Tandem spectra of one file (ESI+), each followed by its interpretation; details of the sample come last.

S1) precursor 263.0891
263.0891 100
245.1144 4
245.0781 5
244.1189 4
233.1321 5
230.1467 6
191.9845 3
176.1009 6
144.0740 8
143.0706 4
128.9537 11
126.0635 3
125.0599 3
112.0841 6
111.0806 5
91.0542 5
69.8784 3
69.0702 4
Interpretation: Ion formula probably C12H16NaO5+. This scan alone may not settle the call. RT 3.9 min.

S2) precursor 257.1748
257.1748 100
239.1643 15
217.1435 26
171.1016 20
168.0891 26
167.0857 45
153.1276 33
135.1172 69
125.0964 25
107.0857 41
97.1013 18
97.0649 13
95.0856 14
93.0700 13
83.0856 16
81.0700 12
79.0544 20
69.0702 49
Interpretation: Ion formula probably C14H25O4+. Estimated probability 0.78. RT 3.9 min.
Assigned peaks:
- 257.1748 C14H25O4+ precursor
- 239.1643 C14H23O3+ loss of H2O
- 217.1435 C11H21O4+ loss of C3H4
- 171.1016 C9H15O3+ loss of C5H10O
- 153.1276 C10H17O+
- 135.1172 C10H15+
- 125.0964 C8H13O+
- 107.0857 C8H11+
- 97.1013 C7H13+
- 97.0649 C6H9O+
- 95.0856 C7H11+
- 93.0700 C7H9+
- 83.0856 C6H11+
- 81.0700 C6H9+
- 79.0544 C6H7+
- 69.0702 C5H9+

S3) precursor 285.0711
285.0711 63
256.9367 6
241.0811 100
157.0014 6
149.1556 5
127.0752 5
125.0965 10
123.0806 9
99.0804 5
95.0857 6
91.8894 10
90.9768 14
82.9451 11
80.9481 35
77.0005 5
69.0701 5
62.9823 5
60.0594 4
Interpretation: Neutral losses: CO2 to 241.0811. Small ions: 127.0752 C7H11O2+, 99.0804 C6H11O+, 69.0701 C5H9+. Formula: undetermined. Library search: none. RT 3.9 min.

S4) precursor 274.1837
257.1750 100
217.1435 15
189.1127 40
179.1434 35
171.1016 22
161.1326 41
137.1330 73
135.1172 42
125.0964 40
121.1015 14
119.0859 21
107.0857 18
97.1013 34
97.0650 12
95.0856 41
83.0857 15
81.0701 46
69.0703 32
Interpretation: Ion formula C14H28NO2S+; adduct and structure open. This scan alone may not settle the call. Estimated probability 0.91. RT 4.0 min.
Assigned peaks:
- 179.1434 C12H19O+ loss of C2H9NOS
- 161.1326 C12H17+
- 137.1330 C10H17+
- 135.1172 C10H15+
- 125.0964 C8H13O+
- 121.1015 C9H13+
- 119.0859 C9H11+
- 107.0857 C8H11+
- 97.1013 C7H13+
- 97.0650 C6H9O+
- 95.0856 C7H11+
- 83.0857 C6H11+
- 81.0701 C6H9+
- 69.0703 C5H9+

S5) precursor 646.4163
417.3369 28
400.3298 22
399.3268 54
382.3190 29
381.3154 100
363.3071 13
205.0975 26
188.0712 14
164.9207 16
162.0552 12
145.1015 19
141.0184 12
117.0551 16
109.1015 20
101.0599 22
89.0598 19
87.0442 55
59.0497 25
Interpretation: C33H60NO11+; most likely C33H56O11 as [M+NH4]+. No structure assigned. RT 4.0 min.

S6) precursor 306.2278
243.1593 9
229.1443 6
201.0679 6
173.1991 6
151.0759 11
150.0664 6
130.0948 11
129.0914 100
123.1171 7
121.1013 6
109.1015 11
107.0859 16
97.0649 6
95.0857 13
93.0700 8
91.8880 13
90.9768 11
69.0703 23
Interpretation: C15H32NO5+; most likely C15H28O5 as [M+NH4]+. No structure assigned. This scan alone may not settle the call. Estimated probability 0.91. RT 4.0 min.
Chance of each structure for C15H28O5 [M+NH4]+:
- neopentyl glycol sebacate, CC(C)(CO)COC(=O)CCCCCCCCC(=O)O (0.39)
- something else (0.61)
Assigned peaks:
- 243.1593 C13H23O4+ loss of C2H9NO
- 229.1443 C12H21O4+ loss of C3H11NO
- 151.0759 C9H11O2+
- 129.0914 C7H13O2+
- 123.1171 C9H15+
- 121.1013 C9H13+
- 109.1015 C8H13+
- 107.0859 C8H11+
- 97.0649 C6H9O+
- 95.0857 C7H11+
- 93.0700 C7H9+
- 69.0703 C5H9+

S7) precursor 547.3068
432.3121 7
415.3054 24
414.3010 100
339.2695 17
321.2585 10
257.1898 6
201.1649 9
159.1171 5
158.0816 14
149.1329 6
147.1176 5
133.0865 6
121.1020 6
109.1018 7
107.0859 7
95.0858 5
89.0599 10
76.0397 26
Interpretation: Ion formula probably C26H47N2O8S+. RT 4.0 min.

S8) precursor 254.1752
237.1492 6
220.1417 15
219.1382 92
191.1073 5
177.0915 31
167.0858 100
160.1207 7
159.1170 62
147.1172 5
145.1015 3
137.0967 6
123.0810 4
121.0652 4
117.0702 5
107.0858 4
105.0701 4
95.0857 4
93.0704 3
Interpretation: C14H24NO3+; most likely C14H20O3 as [M+NH4]+. No structure assigned. Estimated probability 0.98. RT 4.0 min.
Assigned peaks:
- 237.1492 C14H21O3+ loss of NH3
- 219.1382 C14H19O2+ loss of H2O + NH3
- 191.1073 C12H15O2+ loss of C2H9NO
- 177.0915 C11H13O2+ loss of C3H11NO
- 159.1170 C12H15+ loss of C2H9NO3
- 147.1172 C11H15+
- 137.0967 C9H13O+
- 121.0652 C8H9O+
- 117.0702 C9H9+

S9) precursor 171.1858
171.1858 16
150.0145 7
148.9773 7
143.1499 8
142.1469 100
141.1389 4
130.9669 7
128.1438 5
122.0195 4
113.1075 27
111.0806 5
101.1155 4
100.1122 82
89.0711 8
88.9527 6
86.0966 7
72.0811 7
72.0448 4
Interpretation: C10H23N2+; most likely C10H22N2 as [M+H]+. No structure assigned. Estimated probability 0.87. RT 4.0 min.
Chance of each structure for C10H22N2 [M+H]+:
- N,N,N',N'-tetraethylethene-1,2-diamine, CCN(C=CN(CC)CC)CC (0.17)
- something else (0.83)
Assigned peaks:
- 171.1858 C10H23N2+ precursor
- 141.1389 C8H17N2+ loss of C2H6
- 128.1438 C8H18N+ loss of C2H5N
- 113.1075 C6H13N2+ loss of C4H10
- 100.1122 C6H14N+ loss of C4H9N
- 86.0966 C5H12N+ loss of C5H11N
- 72.0811 C4H10N+ loss of C6H13N

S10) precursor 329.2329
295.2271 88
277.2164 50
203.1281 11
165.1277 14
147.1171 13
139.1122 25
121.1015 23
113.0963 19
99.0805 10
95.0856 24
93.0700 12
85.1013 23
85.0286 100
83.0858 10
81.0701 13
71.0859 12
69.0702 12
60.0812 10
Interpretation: Tentatively the lipid FA 18:2;O3 (C18H32O5, [M+H]+). This scan alone may not settle the call. Estimated probability 0.50. RT 4.1 min.
Assigned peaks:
- 203.1281 C10H19O4+
- 165.1277 C11H17O+
- 147.1171 C11H15+
- 139.1122 C9H15O+
- 121.1015 C9H13+
- 113.0963 C7H13O+
- 99.0805 C6H11O+
- 95.0856 C7H11+
- 93.0700 C7H9+
- 85.1013 C6H13+
- 85.0286 C4H5O2+
- 83.0858 C6H11+
- 81.0701 C6H9+
- 71.0859 C5H11+
- 69.0702 C5H9+

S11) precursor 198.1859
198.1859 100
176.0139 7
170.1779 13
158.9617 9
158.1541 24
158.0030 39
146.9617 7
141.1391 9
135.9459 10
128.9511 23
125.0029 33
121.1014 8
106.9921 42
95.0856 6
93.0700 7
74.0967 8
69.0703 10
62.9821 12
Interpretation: Ion formula probably C12H24NO+. This spectrum alone may not be enough to confirm it. Much of the strong signal is not assigned to this ion. RT 4.1 min.

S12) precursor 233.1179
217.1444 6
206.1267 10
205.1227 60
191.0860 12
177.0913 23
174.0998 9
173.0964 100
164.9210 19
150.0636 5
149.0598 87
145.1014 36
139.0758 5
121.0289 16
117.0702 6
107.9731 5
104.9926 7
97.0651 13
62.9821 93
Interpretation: Neutral losses: CO to 205.1227, C2H4O2 to 173.0964. Small ions: 145.1014 C11H13+, 117.0702 C9H9+, 97.0651 C6H9O+. Formula: undetermined. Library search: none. RT 4.1 min.

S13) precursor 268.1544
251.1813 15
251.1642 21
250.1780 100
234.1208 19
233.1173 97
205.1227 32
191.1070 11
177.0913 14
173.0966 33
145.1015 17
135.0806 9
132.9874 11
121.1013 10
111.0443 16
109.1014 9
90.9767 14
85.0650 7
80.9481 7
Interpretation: C14H22NO4+; most likely C14H18O4 as [M+NH4]+. No structure assigned. Estimated probability 0.97. RT 4.1 min.
Assigned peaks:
- 233.1173 C14H17O3+ loss of H2O + NH3
- 205.1227 C13H17O2+ loss of CH5NO2
- 191.1070 C12H15O2+ loss of C2H7NO2
- 177.0913 C11H13O2+ loss of C3H9NO2
- 173.0966 C12H13O+ loss of C2H9NO3
- 145.1015 C11H13+
- 135.0806 C9H11O+
- 121.1013 C9H13+
- 111.0443 C6H7O2+
- 109.1014 C8H13+
- 85.0650 C5H9O+

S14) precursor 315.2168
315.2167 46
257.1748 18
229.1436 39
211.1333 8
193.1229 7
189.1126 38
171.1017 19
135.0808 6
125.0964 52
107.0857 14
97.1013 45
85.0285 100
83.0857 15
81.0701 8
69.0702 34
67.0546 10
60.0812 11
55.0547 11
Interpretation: Ion formula probably C17H31O5+. Estimated probability 0.54. RT 4.1 min.
Assigned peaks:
- 315.2167 C17H31O5+ precursor
- 257.1748 C14H25O4+ loss of C3H6O
- 229.1436 C12H21O4+ loss of C5H10O
- 211.1333 C12H19O3+
- 189.1126 C9H17O4+
- 171.1017 C9H15O3+
- 135.0808 C9H11O+
- 125.0964 C8H13O+
- 107.0857 C8H11+
- 97.1013 C7H13+
- 85.0285 C4H5O2+
- 83.0857 C6H11+
- 81.0701 C6H9+
- 69.0702 C5H9+
- 67.0546 C5H7+
- 55.0547 C4H7+

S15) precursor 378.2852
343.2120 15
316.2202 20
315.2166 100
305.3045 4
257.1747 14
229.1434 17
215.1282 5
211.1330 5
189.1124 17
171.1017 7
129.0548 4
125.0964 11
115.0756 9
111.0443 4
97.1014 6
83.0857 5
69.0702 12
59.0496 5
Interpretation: C19H40NO6+; most likely C19H36O6 as [M+NH4]+. No structure assigned. Estimated probability 0.83. RT 4.1 min.
Chance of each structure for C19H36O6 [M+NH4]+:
- bis(5-hydroxypentyl) nonanedioate, O=C(CCCCCCCC(=O)OCCCCCO)OCCCCCO (0.18)
- CC(C)(CO)COC(=O)CCCCCCCC(=O)OCC(C)(C)CO (in silico) (0.03)
- something else (0.79)
Assigned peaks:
- 315.2166 C17H31O5+ loss of C2H9NO
- 189.1124 C9H17O4+
- 171.1017 C9H15O3+
- 129.0548 C6H9O3+
- 125.0964 C8H13O+
- 115.0756 C6H11O2+
- 111.0443 C6H7O2+
- 97.1014 C7H13+
- 83.0857 C6H11+
- 69.0702 C5H9+
- 59.0496 C3H7O+

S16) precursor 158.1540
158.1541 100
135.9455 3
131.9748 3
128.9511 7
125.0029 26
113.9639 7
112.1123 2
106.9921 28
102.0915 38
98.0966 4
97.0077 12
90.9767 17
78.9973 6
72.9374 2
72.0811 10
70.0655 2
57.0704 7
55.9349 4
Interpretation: Ion formula C9H20NO+; adduct and structure open. RT 4.1 min.

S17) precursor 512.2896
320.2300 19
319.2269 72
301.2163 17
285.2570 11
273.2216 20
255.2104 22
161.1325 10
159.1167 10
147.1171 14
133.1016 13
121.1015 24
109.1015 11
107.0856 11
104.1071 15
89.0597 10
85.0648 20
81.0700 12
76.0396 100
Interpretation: Small ions: 161.1325 C12H17+, 159.1167 C12H15+, 147.1171 C11H15+, 133.1016 C10H13+, 121.1015 C9H13+, 109.1015 C8H13+, 107.0856 C8H11+, 104.1071 C5H14NO+, 89.0597 C4H9O2+, 85.0648 C5H9O+, 81.0700 C6H9+, 76.0396 C2H6NO2+. Formula candidates: C23H46NO9S+ (91% of fragment height). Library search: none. RT 4.1 min.

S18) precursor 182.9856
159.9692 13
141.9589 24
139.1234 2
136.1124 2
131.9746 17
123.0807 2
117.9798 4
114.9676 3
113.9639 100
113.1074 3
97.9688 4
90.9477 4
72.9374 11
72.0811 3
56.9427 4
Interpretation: Reads as inorganic or metal-containing ion. Estimated probability 0.80. RT 4.1 min.

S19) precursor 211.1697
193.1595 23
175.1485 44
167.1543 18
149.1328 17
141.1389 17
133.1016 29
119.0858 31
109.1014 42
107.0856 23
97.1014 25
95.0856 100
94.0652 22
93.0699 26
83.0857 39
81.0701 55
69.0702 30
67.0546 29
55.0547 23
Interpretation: Probably FA 13:1;O, C13H24O3, as [M+H-H2O]+. Estimated probability 0.72. RT 4.2 min.
Assigned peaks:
- 193.1595 C13H21O+ loss of H2O
- 175.1485 C13H19+ loss of 2 H2O
- 149.1328 C11H17+ loss of C2H6O2
- 133.1016 C10H13+ loss of C3H10O2
- 109.1014 C8H13+
- 107.0856 C8H11+
- 97.1014 C7H13+
- 95.0856 C7H11+
- 93.0699 C7H9+
- 83.0857 C6H11+
- 81.0701 C6H9+
- 69.0702 C5H9+
- 67.0546 C5H7+
- 55.0547 C4H7+

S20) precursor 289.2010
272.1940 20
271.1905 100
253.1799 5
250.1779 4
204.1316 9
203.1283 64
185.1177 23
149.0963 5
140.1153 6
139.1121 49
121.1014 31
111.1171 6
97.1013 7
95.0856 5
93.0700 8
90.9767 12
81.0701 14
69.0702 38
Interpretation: [M+H]+ of C15H28O5; best candidate, uncertain: neopentyl glycol sebacate, CC(C)(CO)COC(=O)CCCCCCCCC(=O)O. Estimated probability 0.50. RT 4.2 min.
Chance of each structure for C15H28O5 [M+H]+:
- neopentyl glycol sebacate, CC(C)(CO)COC(=O)CCCCCCCCC(=O)O (0.50)
- 10-(5-hydroxypentoxy)-10-oxodecanoic acid, O=C(O)CCCCCCCCC(=O)OCCCCCO (0.04)
- 10-(4-hydroxypentoxy)-10-oxodecanoic acid, CC(O)CCCOC(=O)CCCCCCCCC(=O)O (0.04)
- something else (0.42)
Assigned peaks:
- 271.1905 C15H27O4+ loss of H2O
- 253.1799 C15H25O3+ loss of 2 H2O
- 203.1283 C10H19O4+ loss of C5H10O
- 185.1177 C10H17O3+
- 149.0963 C10H13O+
- 139.1121 C9H15O+
- 121.1014 C9H13+
- 111.1171 C8H15+
- 97.1013 C7H13+
- 95.0856 C7H11+
- 93.0700 C7H9+
- 81.0701 C6H9+
- 69.0702 C5H9+

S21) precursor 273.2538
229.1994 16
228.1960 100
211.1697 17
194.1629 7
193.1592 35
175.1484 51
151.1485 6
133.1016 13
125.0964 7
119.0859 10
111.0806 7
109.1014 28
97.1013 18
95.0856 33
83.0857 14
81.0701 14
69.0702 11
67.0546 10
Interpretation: Neutral losses: C2H7N to 228.1960. Small ions: 151.1485 C11H19+, 109.1014 C8H13+, 97.1013 C7H13+, 95.0856 C7H11+, 83.0857 C6H11+, 81.0701 C6H9+, 69.0702 C5H9+, 67.0546 C5H7+. Formula candidates: C15H33N2O2+ (65% of fragment height). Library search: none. RT 4.2 min.

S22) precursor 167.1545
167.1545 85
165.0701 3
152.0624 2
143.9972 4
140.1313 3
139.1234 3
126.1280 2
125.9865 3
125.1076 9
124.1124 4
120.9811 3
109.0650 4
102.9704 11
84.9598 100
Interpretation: Ion formula probably C10H19N2+. This spectrum alone may not be enough to confirm it. Much of the strong signal is not assigned to this ion. RT 4.2 min.

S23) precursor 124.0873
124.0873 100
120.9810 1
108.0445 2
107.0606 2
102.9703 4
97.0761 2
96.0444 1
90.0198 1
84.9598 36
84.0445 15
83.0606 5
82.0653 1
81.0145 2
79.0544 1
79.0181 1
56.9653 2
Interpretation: Ion formula probably C6H10N3+. This spectrum alone may not be enough to confirm it. RT 4.2 min.

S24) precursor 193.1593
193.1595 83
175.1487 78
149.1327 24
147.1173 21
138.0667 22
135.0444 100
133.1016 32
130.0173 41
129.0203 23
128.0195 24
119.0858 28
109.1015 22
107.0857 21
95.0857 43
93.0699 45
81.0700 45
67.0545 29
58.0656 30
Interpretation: Ion formula C13H21O+; adduct and structure open. Possibly formed in the source. Estimated probability 0.98. RT 4.2 min.
Assigned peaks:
- 193.1595 C13H21O+ precursor
- 175.1487 C13H19+ loss of H2O
- 149.1327 C11H17+ loss of C2H4O
- 147.1173 C11H15+ loss of C2H6O
- 133.1016 C10H13+ loss of C3H8O
- 119.0858 C9H11+ loss of C4H10O
- 109.1015 C8H13+ loss of C5H8O
- 107.0857 C8H11+ loss of C5H10O
- 95.0857 C7H11+ loss of C6H10O
- 93.0699 C7H9+
- 81.0700 C6H9+
- 67.0545 C5H7+

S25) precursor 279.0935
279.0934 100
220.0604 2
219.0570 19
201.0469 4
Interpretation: Ion formula probably C18H16OP+. RT 4.2 min.

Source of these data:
Organism or sample type: Homo sapiens
Instrument: Q Exactive
Study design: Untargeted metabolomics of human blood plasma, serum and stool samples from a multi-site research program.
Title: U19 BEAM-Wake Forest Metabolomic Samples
